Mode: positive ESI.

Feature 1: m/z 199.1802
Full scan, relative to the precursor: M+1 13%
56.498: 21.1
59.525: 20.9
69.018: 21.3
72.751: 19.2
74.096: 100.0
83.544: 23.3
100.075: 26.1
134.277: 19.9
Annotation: Likely formula C11H22N2O ([M+H]+, ion C11H23N2O+). Class: Organic carbonic acids and derivatives. Elutes at 14 s. CE 50.
Candidates for C11H22N2O [M+H]+, with the chance of each: 3-cyclohexyl-1,1-diethylurea, CCN(CC)C(=O)NC1CCCCC1: 41% | none of these: 59%
Assigned peaks: 74.096 = C4H12N+ | 100.075 = C5H10NO+

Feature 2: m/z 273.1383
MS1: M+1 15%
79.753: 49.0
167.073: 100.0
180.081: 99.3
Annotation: Ion formula probably C19H17N2+. Elutes at 15 s. CE 50.
Assigned peaks: 167.073 = C12H9N+• | 180.081 = C13H10N+

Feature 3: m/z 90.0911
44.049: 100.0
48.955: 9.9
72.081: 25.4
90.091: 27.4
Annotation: Likely formula C4H11NO ([M+H]+, ion C4H12NO+). The spectrum may be mixed. Elutes at 14 s. CE 50.
Candidates for C4H11NO [M+H]+, with the chance of each: Dimethylethanolamine, CN(C)CCO: 41% | 2-(ethylamino)ethanol, CCNCCO: 10% | none of these: 49%
Assigned peaks: 44.049 = C2H6N+ | 72.081 = C4H10N+ | 90.091 = precursor

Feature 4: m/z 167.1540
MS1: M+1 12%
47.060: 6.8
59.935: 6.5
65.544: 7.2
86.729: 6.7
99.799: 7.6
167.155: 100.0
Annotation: Ion formula probably C10H19N2+. A better scan would help confirm this. Elutes at 12 s. CE 50.

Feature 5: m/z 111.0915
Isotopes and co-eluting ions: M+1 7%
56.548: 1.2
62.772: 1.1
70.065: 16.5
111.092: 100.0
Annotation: Composition C6H11N2+; not identified further. A better scan would help confirm this. Elutes at 12 s. CE 50.
Assigned peaks: 70.065 = C4H8N+ | 111.092 = precursor

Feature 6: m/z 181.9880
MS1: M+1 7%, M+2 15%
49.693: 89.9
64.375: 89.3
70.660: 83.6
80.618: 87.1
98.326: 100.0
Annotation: Reads as inorganic or metal-containing ion. A better scan would help confirm this. Elutes at 14 s. CE 50.

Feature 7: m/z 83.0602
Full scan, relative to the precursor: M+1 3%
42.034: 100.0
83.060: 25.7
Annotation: Composition C4H7N2+; not identified further. A better scan would help confirm this. Elutes at 12 s. CE 50.
Assigned peaks: 42.034 = C2H4N+ | 83.060 = precursor

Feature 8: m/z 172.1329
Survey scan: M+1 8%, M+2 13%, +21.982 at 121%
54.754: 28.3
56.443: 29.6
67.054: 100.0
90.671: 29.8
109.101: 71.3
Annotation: Composition C9H18NO2+; not identified further. Elutes at 13 s. CE 50.
Assigned peaks: 67.054 = C5H7+ | 109.101 = C8H13+

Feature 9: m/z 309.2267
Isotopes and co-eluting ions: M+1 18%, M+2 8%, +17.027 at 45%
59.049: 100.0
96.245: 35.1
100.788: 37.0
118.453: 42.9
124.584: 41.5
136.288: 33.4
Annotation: Composition C15H33O6+; not identified further. A better scan would help confirm this. Much of the strong signal is not assigned to this ion. Elutes at 14 s. CE 50.

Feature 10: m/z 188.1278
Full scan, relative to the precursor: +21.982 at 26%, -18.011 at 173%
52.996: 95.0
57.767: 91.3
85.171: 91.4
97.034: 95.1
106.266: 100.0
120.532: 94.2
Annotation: Ion formula probably C9H18NO3+. A better scan would help confirm this. Much of the strong signal is not assigned to this ion. Elutes at 12 s. CE 50.

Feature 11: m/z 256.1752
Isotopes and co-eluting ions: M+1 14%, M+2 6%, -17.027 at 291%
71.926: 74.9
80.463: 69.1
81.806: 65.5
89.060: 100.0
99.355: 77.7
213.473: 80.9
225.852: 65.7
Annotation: Composition C10H26NO6+; not identified further. This ion alone may not settle the call. Much of the strong signal is not assigned to this ion. Elutes at 13 s. CE 50.

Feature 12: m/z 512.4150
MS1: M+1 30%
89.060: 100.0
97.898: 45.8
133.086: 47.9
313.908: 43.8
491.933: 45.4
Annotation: Tentatively CCCCCCOCCOCCOCCOCCOCCOCCOCCOCCCCCC or a related isomer (C26H54O8, [M+NH4]+). Elutes at 14 s. CE 50.
Candidates for C26H54O8 [M+NH4]+, with the chance of each: Dodecylheptaglycol, CCCCCCCCCCCCOCCOCCOCCOCCOCCOCCOCCO: 30% | CCCCCCOCCOCCOCCOCCOCCOCCOCCOCCCCCC: 9% | CCCCCCCOCCOCCOCCOCCOCCOCCOCCOCCCCC: 7% | none of these: 54%
Assigned peaks: 89.060 = C4H9O2+ | 133.086 = C6H13O3+

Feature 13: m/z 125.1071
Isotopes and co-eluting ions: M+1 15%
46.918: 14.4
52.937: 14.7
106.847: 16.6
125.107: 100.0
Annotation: Composition C7H13N2+; not identified further. A better scan would help confirm this. Elutes at 14 s. CE 50.

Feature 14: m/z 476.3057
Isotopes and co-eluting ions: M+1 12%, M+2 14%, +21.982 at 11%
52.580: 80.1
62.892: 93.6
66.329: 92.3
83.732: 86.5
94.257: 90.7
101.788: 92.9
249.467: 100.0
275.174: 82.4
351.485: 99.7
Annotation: Ion formula probably C20H46NO11+. A better scan would help confirm this. Much of the strong signal is not assigned to this ion. Elutes at 13 s. CE 50.

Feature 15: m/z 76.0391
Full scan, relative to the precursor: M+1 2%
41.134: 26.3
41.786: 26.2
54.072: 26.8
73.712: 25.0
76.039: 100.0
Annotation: Ion formula probably C2H6NO2+. A better scan would help confirm this. Much of the strong signal is not assigned to this ion. Elutes at 12 s. CE 50.

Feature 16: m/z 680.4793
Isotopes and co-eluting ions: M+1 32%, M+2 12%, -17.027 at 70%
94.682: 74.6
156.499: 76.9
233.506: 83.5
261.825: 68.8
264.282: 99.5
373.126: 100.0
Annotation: Ion formula probably C42H67NO4P+. This ion alone may not settle the call. Much of the strong signal is not assigned to this ion. Elutes at 12 s. CE 50.

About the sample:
Sample origin: Homo sapiens (uninfected)
Mass spectrometer: Thermo Orbitrap Exploris 240
This injection: health: uninfected; time: 8 h; material: red blood cells; treatment: vehicle (DMSO); chromatography: HILIC; Atlantis Premier BEH Z-HILIC (100 x 2.1mm, 1.7um)
Study: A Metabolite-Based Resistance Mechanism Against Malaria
